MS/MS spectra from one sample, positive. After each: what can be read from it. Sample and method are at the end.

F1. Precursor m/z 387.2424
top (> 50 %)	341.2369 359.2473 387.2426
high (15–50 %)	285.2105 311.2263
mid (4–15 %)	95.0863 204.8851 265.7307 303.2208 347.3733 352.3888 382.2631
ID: Losses from the precursor: CO to 359.2473, CH2O2 to 341.2369. By mass alone: 95.0863 C7H11+. Candidate ion formulas, none certain: C18H35N4O3S+ (score 0.16, explains 73%). tR 6.3 min.

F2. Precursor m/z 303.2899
top (> 50 %)	75.0444 [C3H7O2+] 93.0548 [C3H9O3+]
high (15–50 %)	85.1014 [C6H13+]
mid (4–15 %)	90.9767 97.1015 [C7H13+]
low (≤ 4 %)	83.0858 109.1007
ID: Likely the lipid MG O-15:0 (C18H38O3, [M+H]+). tR 6.3 min.

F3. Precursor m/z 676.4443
top (> 50 %)	100.1122 [C6H14N+] 128.1071 [C7H14NO+] 134.0966 [C9H12N+] 156.1022 [C8H14NO2+]
high (15–50 %)	402.2765 [C23H36N3O3+] 436.2603 [C26H34N3O3+]
mid (4–15 %)	213.1962 [C12H25N2O+] 224.1648 [C13H22NO2+] 241.1919 [C13H25N2O2+] 255.2075 [C14H27N2O2+] 281.1643 309.1605 [C19H21N2O2+] 368.2905 [C20H38N3O3+] 405.2177 [C25H29N2O3+] 529.3749 [C30H49N4O4+] 549.3467 [C37H45N2O2+] 563.3588 [C33H47N4O4+] 676.4390 [precursor]
low (≤ 4 %)	91.9038 162.0908 258.1484 371.2347
ID: Tentative composition C39H58N5O5+. tR 6.4 min.

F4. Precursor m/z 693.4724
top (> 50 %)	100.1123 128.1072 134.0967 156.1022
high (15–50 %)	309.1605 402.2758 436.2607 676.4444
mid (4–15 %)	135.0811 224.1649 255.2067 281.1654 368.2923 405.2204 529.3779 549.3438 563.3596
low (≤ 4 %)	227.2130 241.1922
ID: Losses from the precursor: NH3 to 676.4444. By mass alone: 156.1022 C8H14NO2+, 134.0967 C9H12N+, 128.1072 C7H14NO+, 100.1123 C6H14N+. Candidate ion formulas, none certain: C37H66N4O6P+ (score 0.10, explains 96%). tR 6.4 min.

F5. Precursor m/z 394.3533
top (> 50 %)	89.0599 251.0473
high (15–50 %)	133.0861 195.1232 [C8H19O5+] 377.3264 [C21H45O5+ (NH3 lost)]
mid (4–15 %)	85.1014 [C6H13+] 95.0491 [C6H7O+] 107.0705 [C4H11O3+] 151.0974 [C6H15O4+] 177.1125
low (≤ 4 %)	81.0705 95.0858 153.0707 235.9548 240.8327 271.2617 315.0920 332.3222 357.1145
ID: Likely formula C21H44O5 ([M+NH4]+, ion C21H48NO5+). Class: Organooxygen compounds. This scan alone may not settle the call. tR 6.4 min.
Structure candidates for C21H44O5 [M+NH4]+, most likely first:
  0.12 2-[2-[2-(2-tridecoxyethoxy)ethoxy]ethoxy]ethanol, CCCCCCCCCCCCCOCCOCCOCCOCCO
  0.06 2-[2-[2-(2-tridecan-7-yloxyethoxy)ethoxy]ethoxy]ethanol, CCCCCCC(CCCCCC)OCCOCCOCCOCCO
  0.04 CCCCCCCCCCCC(C)OCCOCCOCCOCCO (in silico)
  0.78 something else

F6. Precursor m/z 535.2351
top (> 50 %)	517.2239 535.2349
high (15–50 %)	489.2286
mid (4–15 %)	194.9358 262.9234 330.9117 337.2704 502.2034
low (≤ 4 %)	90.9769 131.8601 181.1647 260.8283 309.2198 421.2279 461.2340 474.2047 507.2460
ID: Losses from the precursor: H2O to 517.2239, CH2O2 to 489.2286. tR 6.4 min.

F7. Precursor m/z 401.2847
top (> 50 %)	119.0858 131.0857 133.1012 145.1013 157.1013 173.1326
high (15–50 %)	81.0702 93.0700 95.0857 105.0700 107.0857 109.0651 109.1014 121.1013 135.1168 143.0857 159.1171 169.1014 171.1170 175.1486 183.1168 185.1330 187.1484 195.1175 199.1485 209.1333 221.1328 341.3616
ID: Candidate ion formulas, none certain: C29H37O+ (score 0.87, explains 97%). If C29H37O+: main product ions: 221.1328 C17H17+, 209.1333 C16H17+, 199.1485 C15H19+, 195.1175 C15H15+, 187.1484 C14H19+, 185.1330 C14H17+, 183.1168 C14H15+, 175.1486 C13H19+, 173.1326 C13H17+, 171.1170 C13H15+, 169.1014 C13H13+, 159.1171 C12H15+, 157.1013 C12H13+, 145.1013 C11H13+, 143.0857 C11H11+, 135.1168 C10H15+, 133.1012 C10H13+, 131.0857 C10H11+, 121.1013 C9H13+, 119.0858 C9H11+, 109.1014 C8H13+, 109.0651 C7H9O+, 107.0857 C8H11+, 105.0700 C8H9+, 95.0857 C7H11+, 93.0700 C7H9+, 81.0702 C6H9+. tR 6.5 min.

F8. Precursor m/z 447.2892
top (> 50 %)	175.0757 [C11H11O2+] 175.1120 [C12H15O+] 253.0867 [C16H13O3+] 255.1020 [C16H15O3+] 267.1020 [C17H15O3+]
high (15–50 %)	121.0651 [C8H9O+] 137.0595 [C8H9O2+] 157.1014 [C12H13+] 173.0962 [C12H13O+] 203.1067 [C13H15O2+] 217.1228 [C14H17O2+] 241.0866 [C15H13O3+] 243.1751 [C17H23O+] 279.1011 [C18H15O3+] 321.1497 [C21H21O3+] 323.1646 [C21H23O3+] 335.1646 [C22H23O3+] 447.2914 [precursor]
mid (4–15 %)	107.0491 [C7H7O+] 133.0648 [C9H9O+] 187.0758 [C12H11O2+] 187.1125 [C13H15O+] 205.1224 [C13H17O2+] 229.1224 [C15H17O2+] 229.1591 [C16H21O+] 309.1495 [C20H21O3+] 377.2084 379.2265 [C25H31O3+ (C5H8 lost)]
ID: Likely formula C30H38O3 ([M+H]+, ion C30H39O3+). tR 6.5 min.

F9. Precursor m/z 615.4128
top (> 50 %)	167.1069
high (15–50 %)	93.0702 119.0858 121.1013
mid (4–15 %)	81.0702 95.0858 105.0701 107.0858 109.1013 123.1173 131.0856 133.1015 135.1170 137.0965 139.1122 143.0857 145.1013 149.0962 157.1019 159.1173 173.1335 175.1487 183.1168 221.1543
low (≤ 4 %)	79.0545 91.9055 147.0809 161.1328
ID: By mass alone: 159.1173 C12H15+, 157.1019 C12H13+, 149.0962 C10H13O+, 145.1013 C11H13+, 143.0857 C11H11+, 135.1170 C10H15+, 133.1015 C10H13+, 131.0856 C10H11+, 121.1013 C9H13+, 119.0858 C9H11+, 109.1013 C8H13+, 107.0858 C8H11+, 105.0701 C8H9+, 95.0858 C7H11+, 93.0702 C7H9+, 81.0702 C6H9+. Candidate ion formulas, none certain: C33H59O10+ (score 0.33, explains 96%). tR 6.6 min.

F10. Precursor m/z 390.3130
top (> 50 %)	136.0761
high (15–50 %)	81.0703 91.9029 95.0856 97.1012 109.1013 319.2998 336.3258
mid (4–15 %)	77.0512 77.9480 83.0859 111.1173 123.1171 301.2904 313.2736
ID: By mass alone: 136.0761 C8H10NO+, 123.1171 C9H15+, 111.1173 C8H15+, 109.1013 C8H13+, 97.1012 C7H13+, 95.0856 C7H11+, 83.0859 C6H11+, 81.0703 C6H9+. Possible markers: 136.0761 (tyrosine immonium). tR 6.7 min.

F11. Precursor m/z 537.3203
top (> 50 %)	537.3185 [precursor]
mid (4–15 %)	163.0729 [C8H12NaO2+] 188.0297 205.0829 [C10H14NaO3+] 315.0370 323.2560 [C18H36NaO3+] 339.7034 355.2231
low (≤ 4 %)	144.9775 [C4HO6+] 500.7822
ID: Tentative composition C31H46NaO6+. tR 6.9 min.

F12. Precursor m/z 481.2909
top (> 50 %)	481.2932 [precursor]
high (15–50 %)	355.2242 [C21H32NaO3+]
low (≤ 4 %)	300.7257
ID: Tentative composition C28H42NaO5+. This ion alone may not settle the call. tR 6.9 min.

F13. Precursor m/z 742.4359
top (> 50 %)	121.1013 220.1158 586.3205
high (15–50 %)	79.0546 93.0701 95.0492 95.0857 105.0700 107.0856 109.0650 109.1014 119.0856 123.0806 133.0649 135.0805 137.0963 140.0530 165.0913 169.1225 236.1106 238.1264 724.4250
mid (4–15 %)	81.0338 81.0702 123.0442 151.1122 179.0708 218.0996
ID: Losses from the precursor: H2O to 724.4250. Candidate ion formulas, none certain: C42H64NO8S+ (score 0.68, explains 100%). The first would be C42H63NO8S as [M+H]+. If C42H64NO8S+: main product ions: 724.4250 C42H62NO7S+, 586.3205 C33H48NO6S+, 238.1264 C13H20NOS+, 236.1106 C13H18NOS+, 220.1158 C13H18NS+, 218.0996 C13H16NS+, 179.0708 C10H11O3+, 169.1225 C10H17O2+, 165.0913 C10H13O2+, 151.1122 C10H15O+, 140.0530 C7H10NS+, 137.0963 C9H13O+, 135.0805 C9H11O+, 133.0649 C9H9O+, 123.0806 C8H11O+, 123.0442 C7H7O2+, 121.1013 C9H13+, 119.0856 C9H11+, 109.1014 C8H13+, 109.0650 C7H9O+, 107.0856 C8H11+, 105.0700 C8H9+, 95.0857 C7H11+, 95.0492 C6H7O+, 93.0701 C7H9+, 81.0702 C6H9+, 81.0338 C5H5O+, 79.0546 C6H7+. tR 6.9 min.

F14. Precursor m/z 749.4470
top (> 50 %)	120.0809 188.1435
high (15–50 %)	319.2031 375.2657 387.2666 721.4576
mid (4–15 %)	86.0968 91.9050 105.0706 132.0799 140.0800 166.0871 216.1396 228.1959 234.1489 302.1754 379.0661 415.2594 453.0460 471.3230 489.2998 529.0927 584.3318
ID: By mass alone: 166.0871 C9H12NO2+, 120.0809 C8H10N+, 105.0706 C8H9+, 86.0968 C5H12N+. Possible markers: 120.0809 (phenylalanine immonium). tR 6.9 min.

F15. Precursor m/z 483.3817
top (> 50 %)	483.3808 [precursor]
high (15–50 %)	357.2402 [C21H34NaO3+]
mid (4–15 %)	95.0858 [C7H11+] 340.2259
low (≤ 4 %)	81.0699 [C6H9+] 109.1013 [C8H13+] 121.1007 [C9H13+] 154.8262 278.8946 321.2106 322.2144 396.2500
ID: Tentative composition C30H52NaO3+. tR 6.9 min.

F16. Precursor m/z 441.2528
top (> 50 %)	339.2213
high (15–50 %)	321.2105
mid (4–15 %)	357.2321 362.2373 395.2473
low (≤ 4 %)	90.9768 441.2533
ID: Losses from the precursor: CH2O2 to 395.2473. Candidate ion formulas, none certain: C21H37N4O4S+ (score 0.19, explains 96%). tR 6.9 min.

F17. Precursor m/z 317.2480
top (> 50 %)	317.2479 [precursor]
high (15–50 %)	75.0443 [C3H7O2+] 93.0547 95.0856 [C7H11+]
mid (4–15 %)	81.0704 [C6H9+] 83.0859 [C6H11+] 85.1015 [C6H13+] 93.0700 [C7H9+] 97.1014 [C7H13+] 109.1012 [C8H13+] 121.1015 [C9H13+] 145.1018 [C11H13+] 159.1161 [C12H15+] 173.0961 [C12H13O+] 191.1053
low (≤ 4 %)	81.0112 187.9408
ID: Tentative composition C21H33O2+. tR 7.1 min.

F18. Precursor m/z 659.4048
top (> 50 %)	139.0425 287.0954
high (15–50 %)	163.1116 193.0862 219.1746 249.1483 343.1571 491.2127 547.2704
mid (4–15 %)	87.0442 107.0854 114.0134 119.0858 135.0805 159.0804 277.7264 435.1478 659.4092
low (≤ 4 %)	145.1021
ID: By mass alone: 135.0805 C9H11O+, 119.0858 C9H11+, 87.0442 C4H7O2+. tR 7.1 min.

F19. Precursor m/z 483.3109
top (> 50 %)	483.3067 [precursor]
high (15–50 %)	357.2405 [C21H34NaO3+]
low (≤ 4 %)	80.9482 81.0703 [C6H9+] 81.8800 165.1278 [C11H17O+] 255.7537
ID: Tentative composition C28H44NaO5+. This ion alone may not settle the call. tR 7.2 min.

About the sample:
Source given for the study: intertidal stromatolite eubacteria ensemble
Mass spectrometer: Q Exactive
Preparation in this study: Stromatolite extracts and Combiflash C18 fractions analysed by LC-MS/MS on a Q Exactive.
Setting: intertidal pool
Title: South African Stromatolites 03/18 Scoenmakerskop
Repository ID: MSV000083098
